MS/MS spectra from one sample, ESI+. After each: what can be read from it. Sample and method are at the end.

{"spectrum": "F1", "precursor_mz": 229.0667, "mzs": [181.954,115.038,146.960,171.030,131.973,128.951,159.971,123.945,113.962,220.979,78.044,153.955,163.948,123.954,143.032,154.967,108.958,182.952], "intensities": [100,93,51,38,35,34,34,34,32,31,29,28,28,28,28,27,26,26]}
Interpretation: The ion at 115.038 would be the monomer if this is a proton-bound dimer. Fragments with one fitting formula: 115.038 C5H7O3+. Observed at 5.3 min.

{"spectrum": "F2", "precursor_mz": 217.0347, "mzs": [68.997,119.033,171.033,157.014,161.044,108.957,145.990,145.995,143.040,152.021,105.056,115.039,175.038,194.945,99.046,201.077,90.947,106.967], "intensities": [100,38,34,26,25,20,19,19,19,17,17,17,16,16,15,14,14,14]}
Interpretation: Ion formula probably C8H9O7+. This scan alone may not settle the call. Much of the strong signal is not assigned to this ion. Observed at 5.5 min.

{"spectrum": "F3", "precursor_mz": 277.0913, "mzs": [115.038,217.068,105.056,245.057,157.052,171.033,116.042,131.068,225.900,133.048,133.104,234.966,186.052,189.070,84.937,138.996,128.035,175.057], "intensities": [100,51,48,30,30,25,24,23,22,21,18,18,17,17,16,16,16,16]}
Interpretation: Ion formula probably C11H17O8+. Much of the strong signal is not assigned to this ion. Observed at 5.6 min.

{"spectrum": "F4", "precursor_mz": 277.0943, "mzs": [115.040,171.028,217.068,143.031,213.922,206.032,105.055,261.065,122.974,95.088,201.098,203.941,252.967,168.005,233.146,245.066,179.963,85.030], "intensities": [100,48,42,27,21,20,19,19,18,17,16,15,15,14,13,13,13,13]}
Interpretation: Fragments with one fitting formula: 115.040 C5H7O3+, 105.055 C4H9O3+. Observed at 5.6 min.

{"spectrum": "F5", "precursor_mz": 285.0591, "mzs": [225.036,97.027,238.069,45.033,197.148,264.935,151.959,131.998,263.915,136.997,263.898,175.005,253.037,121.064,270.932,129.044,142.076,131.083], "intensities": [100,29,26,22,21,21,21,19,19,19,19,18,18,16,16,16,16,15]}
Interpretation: Fragments with one fitting formula: 129.044 C8H5N2+, 45.033 C2H5O+. Observed at 5.8 min.

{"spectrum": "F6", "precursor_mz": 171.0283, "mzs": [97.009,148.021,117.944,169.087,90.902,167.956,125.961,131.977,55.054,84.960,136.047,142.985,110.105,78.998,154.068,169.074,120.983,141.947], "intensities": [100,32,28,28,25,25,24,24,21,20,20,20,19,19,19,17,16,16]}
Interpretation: Ion formula probably C7H7O5+. The call may need more than this one scan. Much of the strong signal is not assigned to this ion. Observed at 5.8 min.

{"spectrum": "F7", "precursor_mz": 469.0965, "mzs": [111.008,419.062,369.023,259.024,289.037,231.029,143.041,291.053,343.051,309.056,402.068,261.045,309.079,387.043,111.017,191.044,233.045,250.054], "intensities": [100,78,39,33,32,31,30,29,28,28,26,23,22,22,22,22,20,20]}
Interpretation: Fragments with one fitting formula: 111.008 C5H3O3+. Observed at 5.8 min.

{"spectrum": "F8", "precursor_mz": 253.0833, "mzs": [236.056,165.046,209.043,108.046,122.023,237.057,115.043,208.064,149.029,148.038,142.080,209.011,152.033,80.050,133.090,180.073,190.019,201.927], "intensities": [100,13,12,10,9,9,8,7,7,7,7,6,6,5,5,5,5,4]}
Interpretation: Neutral losses: NH3 to 236.056. Fragments with one fitting formula: 80.050 C5H6N+. Observed at 5.9 min.

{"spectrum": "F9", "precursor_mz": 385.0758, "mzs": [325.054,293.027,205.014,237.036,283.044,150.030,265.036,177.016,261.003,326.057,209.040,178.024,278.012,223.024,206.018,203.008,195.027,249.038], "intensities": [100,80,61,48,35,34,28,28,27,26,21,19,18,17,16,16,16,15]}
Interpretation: Neutral losses: C2H4O2 to 325.054, C6H10O5 to 223.024, C6H12O6 to 205.014. Observed at 6.0 min.

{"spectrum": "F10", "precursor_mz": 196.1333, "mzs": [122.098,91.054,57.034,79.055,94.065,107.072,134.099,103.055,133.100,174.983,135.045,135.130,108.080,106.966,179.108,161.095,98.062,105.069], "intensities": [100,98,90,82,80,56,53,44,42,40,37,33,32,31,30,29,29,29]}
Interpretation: Ion formula C11H18NO2+; adduct and structure open. Observed at 6.1 min.

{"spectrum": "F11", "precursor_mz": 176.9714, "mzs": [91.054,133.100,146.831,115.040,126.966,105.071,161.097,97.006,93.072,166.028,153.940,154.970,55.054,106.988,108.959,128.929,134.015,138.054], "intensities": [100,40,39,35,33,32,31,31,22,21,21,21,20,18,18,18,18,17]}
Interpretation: Neutral losses: HPO3 to 97.006. Observed at 6.3 min.

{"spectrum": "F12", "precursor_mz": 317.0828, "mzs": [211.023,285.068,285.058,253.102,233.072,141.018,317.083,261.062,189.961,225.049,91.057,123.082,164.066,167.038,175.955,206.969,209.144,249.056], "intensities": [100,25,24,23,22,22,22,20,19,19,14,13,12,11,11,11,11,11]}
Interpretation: Neutral losses: CH4O to 285.058. Observed at 6.6 min.

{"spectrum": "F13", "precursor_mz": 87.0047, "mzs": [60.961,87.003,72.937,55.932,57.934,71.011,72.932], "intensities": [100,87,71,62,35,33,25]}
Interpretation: Reads as inorganic or metal-containing ion. (p = 0.65). Observed at 6.6 min.

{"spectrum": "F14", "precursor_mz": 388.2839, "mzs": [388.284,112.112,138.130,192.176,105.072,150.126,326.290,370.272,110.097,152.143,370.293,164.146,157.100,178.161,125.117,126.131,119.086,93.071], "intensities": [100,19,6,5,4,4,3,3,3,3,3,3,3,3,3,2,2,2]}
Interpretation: Ion formula probably C24H38NO3+. This scan alone may not settle the call. Observed at 6.7 min.

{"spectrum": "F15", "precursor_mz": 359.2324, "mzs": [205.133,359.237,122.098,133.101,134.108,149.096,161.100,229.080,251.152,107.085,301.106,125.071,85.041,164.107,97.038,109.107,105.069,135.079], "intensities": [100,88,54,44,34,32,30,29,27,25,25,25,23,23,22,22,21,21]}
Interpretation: Fragments with one fitting formula: 133.101 C10H13+, 125.071 C6H9N2O+, 107.085 C8H11+. Observed at 6.7 min.

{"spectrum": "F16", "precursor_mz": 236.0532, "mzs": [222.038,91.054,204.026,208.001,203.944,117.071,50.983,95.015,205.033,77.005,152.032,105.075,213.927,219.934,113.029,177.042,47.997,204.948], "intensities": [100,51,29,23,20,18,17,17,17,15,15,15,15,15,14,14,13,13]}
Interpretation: Fragments with one fitting formula: 91.054 C7H7+. Observed at 6.9 min.

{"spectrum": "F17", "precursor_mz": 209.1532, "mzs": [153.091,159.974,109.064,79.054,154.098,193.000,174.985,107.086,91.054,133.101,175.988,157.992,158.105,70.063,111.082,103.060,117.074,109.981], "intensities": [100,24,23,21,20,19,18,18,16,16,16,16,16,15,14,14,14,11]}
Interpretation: Ion formula C13H21O2+; adduct and structure open. Much of the strong signal is not assigned to this ion. Observed at 7.1 min.

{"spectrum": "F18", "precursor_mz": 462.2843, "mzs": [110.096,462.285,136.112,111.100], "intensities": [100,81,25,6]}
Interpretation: Tentative formulas, best first: C26H40NO6+ (score 0.65, explains 76%). If C26H40NO6+: peaks explained: 136.112 C9H14N+, 110.096 C7H12N+. Observed at 7.2 min.

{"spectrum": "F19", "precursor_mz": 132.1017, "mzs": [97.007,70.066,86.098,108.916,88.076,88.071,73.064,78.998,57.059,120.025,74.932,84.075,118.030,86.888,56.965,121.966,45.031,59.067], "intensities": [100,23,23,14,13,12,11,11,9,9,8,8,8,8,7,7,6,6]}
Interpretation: Likely formula C6H13NO2 ([M+H]+, ion C6H14NO2+). Observed at 7.3 min.

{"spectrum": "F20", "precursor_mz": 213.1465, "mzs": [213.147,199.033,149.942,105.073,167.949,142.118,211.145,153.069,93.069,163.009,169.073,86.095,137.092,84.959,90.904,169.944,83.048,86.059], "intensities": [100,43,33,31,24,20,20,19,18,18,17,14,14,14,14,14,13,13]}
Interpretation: Fragments with one fitting formula: 93.069 C7H9+. Observed at 7.4 min.

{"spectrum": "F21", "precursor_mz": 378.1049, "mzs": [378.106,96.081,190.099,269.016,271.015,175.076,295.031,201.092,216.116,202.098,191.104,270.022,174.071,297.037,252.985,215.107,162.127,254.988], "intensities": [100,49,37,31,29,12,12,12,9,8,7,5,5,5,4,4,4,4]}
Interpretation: Fragments with one fitting formula: 162.127 C11H16N+, 96.081 C6H10N+. Observed at 7.4 min.

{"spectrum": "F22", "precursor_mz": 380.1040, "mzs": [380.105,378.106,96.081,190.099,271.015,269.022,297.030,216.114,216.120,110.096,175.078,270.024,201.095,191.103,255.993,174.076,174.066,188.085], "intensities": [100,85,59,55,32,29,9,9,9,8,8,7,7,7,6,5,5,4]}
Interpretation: Fragments with one fitting formula: 110.096 C7H12N+, 96.081 C6H10N+. Observed at 7.5 min.

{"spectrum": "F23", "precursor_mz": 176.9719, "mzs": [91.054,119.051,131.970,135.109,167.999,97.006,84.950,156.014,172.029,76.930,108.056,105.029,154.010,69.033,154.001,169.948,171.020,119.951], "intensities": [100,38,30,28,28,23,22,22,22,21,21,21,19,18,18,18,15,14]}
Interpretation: Neutral losses: HPO3 to 97.006. Observed at 7.5 min.

{"spectrum": "F24", "precursor_mz": 362.2308, "mzs": [109.102,190.121,146.095,136.075,176.110,174.093,175.100,132.081,91.054,135.079,327.222,108.081,188.112,190.135,110.110,209.140,166.123,345.229], "intensities": [100,44,36,25,24,24,23,19,19,19,19,17,17,16,16,15,14,14], "label": ["C8H13+","","","","","","","","C7H7+","","","","","C13H18O+•","","C12H19NO2+•","C10H16NO+","C21H31NO3+•"]}
Interpretation: Ion formula C21H32NO4+; adduct and structure open. This scan alone may not settle the call. (p = 0.95). Observed at 7.5 min.

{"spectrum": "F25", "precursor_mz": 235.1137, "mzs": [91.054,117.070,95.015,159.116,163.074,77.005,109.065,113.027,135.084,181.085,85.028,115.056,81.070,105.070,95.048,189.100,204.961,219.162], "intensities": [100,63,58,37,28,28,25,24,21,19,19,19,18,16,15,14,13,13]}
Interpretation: Fragments with one fitting formula: 159.116 C12H15+, 117.070 C9H9+, 109.065 C7H9O+, 91.054 C7H7+, 81.070 C6H9+. Observed at 7.5 min.

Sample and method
Organism: Dictyotales
Acquired on: UHPLC-ESI-MS qTof
Study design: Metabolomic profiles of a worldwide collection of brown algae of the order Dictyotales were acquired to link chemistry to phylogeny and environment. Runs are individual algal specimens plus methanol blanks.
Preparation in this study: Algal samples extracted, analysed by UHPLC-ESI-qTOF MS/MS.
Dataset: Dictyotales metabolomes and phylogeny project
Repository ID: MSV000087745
